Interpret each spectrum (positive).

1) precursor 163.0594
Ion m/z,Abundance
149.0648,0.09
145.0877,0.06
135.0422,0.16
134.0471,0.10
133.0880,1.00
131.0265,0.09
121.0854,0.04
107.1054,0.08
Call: Best ion formula, uncertain: C6H11O5+. A better scan would help confirm this. Some main peaks are unassigned, so the spectrum may be mixed. tR 642 s.

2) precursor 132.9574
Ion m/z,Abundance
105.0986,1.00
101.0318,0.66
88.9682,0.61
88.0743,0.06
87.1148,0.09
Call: Likely inorganic or metal-containing ion. A better scan would help confirm this. Confidence 0.54. tR 646 s.

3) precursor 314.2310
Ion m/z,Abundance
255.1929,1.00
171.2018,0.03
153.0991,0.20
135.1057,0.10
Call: Best ion formula, uncertain: C17H32NO4+. A better scan would help confirm this. Some main peaks are unassigned, so the spectrum may be mixed. tR 642 s.

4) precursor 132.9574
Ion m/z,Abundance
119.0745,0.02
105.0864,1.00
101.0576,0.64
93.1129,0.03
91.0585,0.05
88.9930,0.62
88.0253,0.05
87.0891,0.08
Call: Likely inorganic or metal-containing ion. A better scan would help confirm this. Confidence 0.58. tR 643 s.

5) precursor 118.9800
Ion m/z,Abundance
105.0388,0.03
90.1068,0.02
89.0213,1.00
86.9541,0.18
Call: Likely inorganic or metal-containing ion. A better scan would help confirm this. Confidence 0.78. tR 646 s.

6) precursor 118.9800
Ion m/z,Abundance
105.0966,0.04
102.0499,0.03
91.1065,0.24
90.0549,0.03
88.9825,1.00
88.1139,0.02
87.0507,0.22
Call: Likely inorganic or metal-containing ion. A better scan would help confirm this. Confidence 0.78. tR 643 s.

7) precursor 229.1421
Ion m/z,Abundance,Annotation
212.0474,0.03,
211.1348,1.00,C12H19O3+ (loss of H2O)
201.0414,0.07,
196.9227,0.11,
193.1578,0.13,
187.1322,0.05,C10H19O3+ (loss of C2H2O)
186.1072,0.03,
185.0277,0.03,
183.0713,0.05,
171.1311,0.02,
147.0555,0.45,
141.1581,0.05,
129.0540,0.38,C6H9O3+ (loss of C6H12O)
111.0568,0.08,
101.0918,0.02,
88.0842,0.02,
Call: Best ion formula, uncertain: C12H21O4+. A better scan would help confirm this. Confidence 0.84. tR 648 s.

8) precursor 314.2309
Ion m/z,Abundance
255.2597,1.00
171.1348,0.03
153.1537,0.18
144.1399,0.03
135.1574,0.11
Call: Best ion formula, uncertain: C17H32NO4+. A better scan would help confirm this. Some main peaks are unassigned, so the spectrum may be mixed. tR 641 s.

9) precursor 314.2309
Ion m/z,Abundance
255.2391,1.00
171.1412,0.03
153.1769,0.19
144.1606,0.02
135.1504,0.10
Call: Best ion formula, uncertain: C17H32NO4+. A better scan would help confirm this. Some main peaks are unassigned, so the spectrum may be mixed. tR 643 s.

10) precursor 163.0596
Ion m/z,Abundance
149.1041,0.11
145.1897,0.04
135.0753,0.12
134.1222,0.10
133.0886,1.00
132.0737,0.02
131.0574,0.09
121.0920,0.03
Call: Best ion formula, uncertain: C6H11O5+. A better scan would help confirm this. Some main peaks are unassigned, so the spectrum may be mixed. tR 640 s.

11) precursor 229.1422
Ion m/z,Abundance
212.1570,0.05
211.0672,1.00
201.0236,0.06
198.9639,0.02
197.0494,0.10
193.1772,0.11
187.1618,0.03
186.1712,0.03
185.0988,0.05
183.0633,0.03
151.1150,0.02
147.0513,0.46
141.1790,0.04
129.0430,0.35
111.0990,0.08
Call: Best ion formula, uncertain: C12H21O4+. A better scan would help confirm this. Some main peaks are unassigned, so the spectrum may be mixed. tR 647 s.

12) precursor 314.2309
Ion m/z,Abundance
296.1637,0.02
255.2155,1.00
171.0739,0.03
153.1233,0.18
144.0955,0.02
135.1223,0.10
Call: Best ion formula, uncertain: C17H32NO4+. A better scan would help confirm this. Some main peaks are unassigned, so the spectrum may be mixed. tR 647 s.

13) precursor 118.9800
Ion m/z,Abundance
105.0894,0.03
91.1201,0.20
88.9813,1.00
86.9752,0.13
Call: Likely inorganic or metal-containing ion. A better scan would help confirm this. Confidence 0.78. tR 644 s.

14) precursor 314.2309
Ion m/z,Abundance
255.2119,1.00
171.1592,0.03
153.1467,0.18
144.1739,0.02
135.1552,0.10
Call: Best ion formula, uncertain: C17H32NO4+. A better scan would help confirm this. Some main peaks are unassigned, so the spectrum may be mixed. tR 648 s.

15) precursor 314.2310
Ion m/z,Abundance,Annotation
296.2855,0.02,
255.2336,1.00,C16H31O2+ (loss of CHNO2)
153.1345,0.19,
144.1055,0.03,
135.1314,0.10,
Call: Best ion formula, uncertain: C17H32NO4+. A better scan would help confirm this. Confidence 0.66. tR 645 s.

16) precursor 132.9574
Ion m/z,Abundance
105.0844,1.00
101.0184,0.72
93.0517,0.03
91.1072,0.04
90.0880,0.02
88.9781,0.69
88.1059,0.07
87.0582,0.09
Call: Likely inorganic or metal-containing ion. A better scan would help confirm this. Confidence 0.70. tR 648 s.

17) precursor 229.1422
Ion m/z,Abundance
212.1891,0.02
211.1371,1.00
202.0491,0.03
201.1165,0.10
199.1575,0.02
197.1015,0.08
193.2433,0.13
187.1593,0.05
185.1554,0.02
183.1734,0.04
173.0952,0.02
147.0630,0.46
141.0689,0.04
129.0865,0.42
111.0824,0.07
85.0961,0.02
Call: Ion C12H21O4+, likely [M+H]+ of C12H20O4; structure open. Some main peaks are unassigned, so the spectrum may be mixed. tR 641 s.

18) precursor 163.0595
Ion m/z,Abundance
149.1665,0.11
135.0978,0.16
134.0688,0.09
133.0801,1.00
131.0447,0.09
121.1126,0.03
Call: Best ion formula, uncertain: C6H11O5+. A better scan would help confirm this. Some main peaks are unassigned, so the spectrum may be mixed. tR 641 s.

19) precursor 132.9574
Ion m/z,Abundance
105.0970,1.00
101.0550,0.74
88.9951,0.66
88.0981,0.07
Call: Likely inorganic or metal-containing ion. A better scan would help confirm this. Confidence 0.58. tR 645 s.

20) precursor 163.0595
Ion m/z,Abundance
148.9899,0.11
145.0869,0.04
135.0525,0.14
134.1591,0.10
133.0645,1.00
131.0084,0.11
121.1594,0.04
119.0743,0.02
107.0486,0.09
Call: Best ion formula, uncertain: C6H11O5+. A better scan would help confirm this. Some main peaks are unassigned, so the spectrum may be mixed. tR 646 s.

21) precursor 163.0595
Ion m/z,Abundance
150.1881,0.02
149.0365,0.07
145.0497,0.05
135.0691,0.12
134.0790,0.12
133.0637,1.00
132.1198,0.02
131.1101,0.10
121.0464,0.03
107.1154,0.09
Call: Best ion formula, uncertain: C6H11O5+. A better scan would help confirm this. Some main peaks are unassigned, so the spectrum may be mixed. tR 642 s.

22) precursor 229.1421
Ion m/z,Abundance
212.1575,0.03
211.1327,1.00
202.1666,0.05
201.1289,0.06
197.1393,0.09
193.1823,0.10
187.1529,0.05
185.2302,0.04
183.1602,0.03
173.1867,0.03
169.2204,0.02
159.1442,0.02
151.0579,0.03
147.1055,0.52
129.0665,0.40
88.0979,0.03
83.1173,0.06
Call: Best ion formula, uncertain: C12H21O4+. A better scan would help confirm this. Some main peaks are unassigned, so the spectrum may be mixed. tR 642 s.

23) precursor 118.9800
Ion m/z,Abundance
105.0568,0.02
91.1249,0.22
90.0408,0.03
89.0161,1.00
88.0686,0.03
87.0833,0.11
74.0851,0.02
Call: Likely inorganic or metal-containing ion. A better scan would help confirm this. Confidence 0.78. tR 647 s.

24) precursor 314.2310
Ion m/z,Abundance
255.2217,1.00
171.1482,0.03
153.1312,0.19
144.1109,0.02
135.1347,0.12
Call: Best ion formula, uncertain: C17H32NO4+. A better scan would help confirm this. Confidence 0.65. tR 640 s.

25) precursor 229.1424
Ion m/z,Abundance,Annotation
212.1289,0.04,
211.1341,1.00,C12H19O3+ (loss of H2O)
201.1425,0.05,
198.9977,0.03,
197.0974,0.06,
193.1767,0.07,
187.1361,0.04,
185.0656,0.03,
173.1479,0.03,
147.0435,0.46,
141.1879,0.03,
129.0410,0.34,
111.0650,0.07,
70.9803,0.02,
Call: Ion C12H21O4+, likely [M+H]+ of C12H20O4; structure open. A better scan would help confirm this. Confidence 0.70. tR 640 s.

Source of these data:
Instrument: LTQ Orbitrap Velos (Thermo Scientific)
Preparation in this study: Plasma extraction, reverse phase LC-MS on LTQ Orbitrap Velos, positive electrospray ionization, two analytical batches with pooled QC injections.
Run type: pooled QC
Data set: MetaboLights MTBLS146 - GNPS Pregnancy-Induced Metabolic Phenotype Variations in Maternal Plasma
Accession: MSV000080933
